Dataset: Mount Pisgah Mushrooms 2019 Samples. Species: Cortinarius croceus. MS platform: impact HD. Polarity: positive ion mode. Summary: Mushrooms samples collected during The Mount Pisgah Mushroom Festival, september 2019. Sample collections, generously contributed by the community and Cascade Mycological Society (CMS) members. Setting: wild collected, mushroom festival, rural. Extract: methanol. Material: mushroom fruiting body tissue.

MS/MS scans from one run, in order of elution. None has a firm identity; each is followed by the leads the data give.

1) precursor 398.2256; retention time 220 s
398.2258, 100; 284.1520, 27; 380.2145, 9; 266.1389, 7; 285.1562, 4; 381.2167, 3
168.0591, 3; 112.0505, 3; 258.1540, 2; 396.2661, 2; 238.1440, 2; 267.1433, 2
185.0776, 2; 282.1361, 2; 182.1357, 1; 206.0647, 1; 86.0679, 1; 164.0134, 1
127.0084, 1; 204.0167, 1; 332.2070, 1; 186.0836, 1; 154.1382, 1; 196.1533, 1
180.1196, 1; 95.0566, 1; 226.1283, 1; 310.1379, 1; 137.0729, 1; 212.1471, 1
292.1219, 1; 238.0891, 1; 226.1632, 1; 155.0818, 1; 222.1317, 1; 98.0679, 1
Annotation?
Precursor loses H2O to 380.2145. Small ions: 112.0505 C4H6N3O+. Formula: undetermined. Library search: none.

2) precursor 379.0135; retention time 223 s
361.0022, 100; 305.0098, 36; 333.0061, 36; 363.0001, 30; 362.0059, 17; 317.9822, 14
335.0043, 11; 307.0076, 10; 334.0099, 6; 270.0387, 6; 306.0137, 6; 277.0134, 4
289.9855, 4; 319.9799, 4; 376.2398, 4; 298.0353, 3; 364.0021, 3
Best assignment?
Precursor loses H2O to 361.0022, CH2O2 to 333.0061. Formula: undetermined. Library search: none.

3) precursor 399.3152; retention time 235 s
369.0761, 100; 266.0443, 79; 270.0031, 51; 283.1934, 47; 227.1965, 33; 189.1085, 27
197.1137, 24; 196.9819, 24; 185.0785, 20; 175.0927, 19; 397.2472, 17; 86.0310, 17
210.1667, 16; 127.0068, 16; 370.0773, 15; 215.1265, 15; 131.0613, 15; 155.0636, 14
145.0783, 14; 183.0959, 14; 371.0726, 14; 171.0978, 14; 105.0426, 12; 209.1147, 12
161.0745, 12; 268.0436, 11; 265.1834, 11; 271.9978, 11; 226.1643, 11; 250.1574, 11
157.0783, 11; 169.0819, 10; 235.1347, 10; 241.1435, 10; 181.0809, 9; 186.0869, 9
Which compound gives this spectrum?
Formula: undetermined. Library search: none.
